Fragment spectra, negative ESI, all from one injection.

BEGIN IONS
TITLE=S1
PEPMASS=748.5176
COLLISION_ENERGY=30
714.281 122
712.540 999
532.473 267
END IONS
Best ion formula, uncertain: C40H75ClNO9-. Another ion of the same compound would help confirm this. RT = 615 s

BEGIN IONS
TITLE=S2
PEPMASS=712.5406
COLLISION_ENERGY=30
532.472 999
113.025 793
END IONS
The ion is C40H74NO9-. A better scan would help confirm this. Confidence 0.97. RT = 616 s.
Annotated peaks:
113.025 C5H5O3-
532.472 C34H62NO3-

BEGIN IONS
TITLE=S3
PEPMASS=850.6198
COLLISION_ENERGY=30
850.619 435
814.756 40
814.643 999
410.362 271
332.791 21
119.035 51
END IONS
Likely formula C46H89NO10 ([M+Cl]-, ion C46H89ClNO10-). Likely class: Sphingolipids. Confidence 0.87. RT = 616 s.
Annotated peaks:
119.035 C4H7O4-
410.362 C25H48NO3-
814.643 C46H88NO10- (HCl lost)
850.619 C46H89ClNO10- precursor

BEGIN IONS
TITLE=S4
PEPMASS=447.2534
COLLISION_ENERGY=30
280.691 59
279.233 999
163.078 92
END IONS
[M-H]- of C22H41O7P; a weak lead is CCCCCC=CCC=CCCCCCCCC(=O)OCC(O)COP(=O)(O)OC or something close to it. Likely class: Glycerophospholipids. A better scan would help confirm this. Confidence 0.51. RT = 618 s.
Candidates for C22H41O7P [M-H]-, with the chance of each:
CCCCCC=CCC=CCCCCCCCC(=O)OCC(O)COP(=O)(O)OC: 51%
CCCCCC=CCC=CCCCCCCCC(=O)OC(CO)COP(=O)(O)OC (in silico): 5%
not listed: 44%
Annotated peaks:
279.233 C18H31O2-

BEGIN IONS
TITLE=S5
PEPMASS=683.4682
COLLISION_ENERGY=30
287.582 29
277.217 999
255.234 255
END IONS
Likely formula C38H69O8P ([M-H]-, ion C38H68O8P-). Likely class: Glycerophospholipids. Confidence 0.98. RT = 621 s.
Candidates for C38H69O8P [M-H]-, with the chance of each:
CCC=CCC=CCC=CCCCCCCCC(=O)OC(COC(=O)CCCCCCCCCCCCCCC)COP(=O)(O)OC: 28%
CCC=CCC=CCC=CCCCCCCCC(=O)OCC(COP(=O)(O)OC)OC(=O)CCCCCCCCCCCCCCC (in silico): 4%
not listed: 68%
Annotated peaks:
277.217 C18H29O2-

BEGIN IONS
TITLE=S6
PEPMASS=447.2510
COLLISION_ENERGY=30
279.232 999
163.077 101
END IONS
[M-H]- of C22H41O7P; a weak lead is CCCCCC=CCC=CCCCCCCCC(=O)OCC(O)COP(=O)(O)OC or something close to it. A better scan would help confirm this. Confidence 0.51. RT = 623 s.
Candidates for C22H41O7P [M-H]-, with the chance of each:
CCCCCC=CCC=CCCCCCCCC(=O)OCC(O)COP(=O)(O)OC: 51%
CCCCCC=CCC=CCCCCCCCC(=O)OC(CO)COP(=O)(O)OC (in silico): 5%
not listed: 44%
Annotated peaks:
163.077 C10H11O2-
279.232 C18H31O2-

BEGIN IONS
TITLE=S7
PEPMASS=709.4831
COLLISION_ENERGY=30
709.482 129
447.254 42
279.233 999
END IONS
Likely formula C40H71O8P ([M-H]-, ion C40H70O8P-). Likely class: Glycerophospholipids. Confidence 0.98. RT = 624 s.
Candidates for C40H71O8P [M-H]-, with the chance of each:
CCC=CCC=CCC=CCCCCCCCC(=O)OC(COC(=O)CCCCCCCC=CCCCCCCCC)COP(=O)(O)OC: 25%
CCC=CCC=CCC=CCCCCCCCCCC(=O)OC(COC(=O)CCCCCCCC=CCCCCCC)COP(=O)(O)OC: 7%
CCCCC=CCC=CCCCCCCCC(=O)OCC(COP(=O)(O)OCC)OC(=O)CCCCCCCC=CCC=CCCCCC: 6%
CCCC=CCC=CCCCCCCCC(=O)OCC(COP(=O)(O)OCCC)OC(=O)CCCCCCCC=CCC=CCCCCC: 4%
not listed: 58%
Annotated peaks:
279.233 C18H31O2-
709.482 C40H70O8P- precursor

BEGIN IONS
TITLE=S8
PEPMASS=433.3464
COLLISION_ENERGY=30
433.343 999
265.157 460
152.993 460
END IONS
Best ion formula, uncertain: C24H50O4P-. Likely class: Organic phosphoric acids and derivatives. Confidence 0.60. RT = 625 s.
Candidates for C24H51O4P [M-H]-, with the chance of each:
didodecyl hydrogen phosphate, CCCCCCCCCCCCOP(=O)(O)OCCCCCCCCCCCC: 46%
not listed: 54%
Annotated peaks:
265.157 C12H26O4P-
433.343 C24H50O4P- precursor

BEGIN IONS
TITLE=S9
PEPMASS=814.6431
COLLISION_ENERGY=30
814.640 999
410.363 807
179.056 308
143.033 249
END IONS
Probably HexCer 40:1;O4, C46H89NO10, as [M-H]-. Confidence 0.81. RT = 627 s.
Annotated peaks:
179.056 C6H11O6-
410.363 C25H48NO3-
814.640 C46H88NO10- precursor

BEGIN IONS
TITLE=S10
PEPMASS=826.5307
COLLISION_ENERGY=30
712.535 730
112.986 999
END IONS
The ion is C42H77NNaO13-. Another ion of the same compound would help confirm this. Confidence 0.96. RT = 628 s.
Annotated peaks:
112.986 C2H2NaO4-

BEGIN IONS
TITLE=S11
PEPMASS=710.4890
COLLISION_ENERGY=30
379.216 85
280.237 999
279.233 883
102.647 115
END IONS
Best ion formula, uncertain: C40H70O8P-. What was isolated is the M+1 isotope of that ion. RT = 628 s

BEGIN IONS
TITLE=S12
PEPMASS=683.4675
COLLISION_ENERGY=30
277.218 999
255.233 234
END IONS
The ion is C38H68O8P-. RT = 631 s

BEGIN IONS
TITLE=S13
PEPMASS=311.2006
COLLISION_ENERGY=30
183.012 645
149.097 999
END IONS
Likely formula C21H28O2 ([M-H]-, ion C21H27O2-). Confidence 0.78. RT = 632 s.
Candidates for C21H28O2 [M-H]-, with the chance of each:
2-[(3,5-diethyl-2-hydroxyphenyl)methyl]-4,6-diethylphenol, CCc1cc(CC)c(O)c(Cc2cc(CC)cc(CC)c2O)c1: 10%
Cc1cc(Cc2cc(C)c(C(C)C)cc2O)c(O)cc1C(C)C: 7%
2-tert-butyl-6-[(3-tert-butyl-2-hydroxyphenyl)methyl]phenol, CC(C)(C)c1cccc(Cc2cccc(C(C)(C)C)c2O)c1O: 6%
4-tert-butyl-2-[(5-tert-butyl-2-hydroxyphenyl)methyl]phenol, CC(C)(C)c1ccc(O)c(Cc2cc(C(C)(C)C)ccc2O)c1: 6%
not listed: 71%
Annotated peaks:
149.097 C10H13O-

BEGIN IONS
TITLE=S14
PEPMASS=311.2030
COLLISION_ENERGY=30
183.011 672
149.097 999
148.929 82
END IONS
Best ion formula, uncertain: C21H27O2-. Confidence 0.54. RT = 634 s.
Annotated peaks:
149.097 C10H13O-

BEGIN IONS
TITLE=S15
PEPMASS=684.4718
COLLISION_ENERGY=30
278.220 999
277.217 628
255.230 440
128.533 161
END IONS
The ion is C38H68O8P-. What was isolated is the M+1 isotope of that ion. RT = 636 s

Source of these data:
Species: Ipomoea batatas
MS platform: Shimadzu LCMS-9030
Preparation in this study: Leaves ground in liquid nitrogen, extracted with 80% ice-cold methanol, sonicated, centrifuged, filtered (0.22 µm). Reversed-phase C18 UHPLC, Shimadzu LCMS-9030 qTOF, negative mode.
Material: leaves
Strain: Jane
Extract: 80% methanol
Method: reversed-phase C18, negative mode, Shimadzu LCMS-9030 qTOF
Sample metadata: number: 4
Study: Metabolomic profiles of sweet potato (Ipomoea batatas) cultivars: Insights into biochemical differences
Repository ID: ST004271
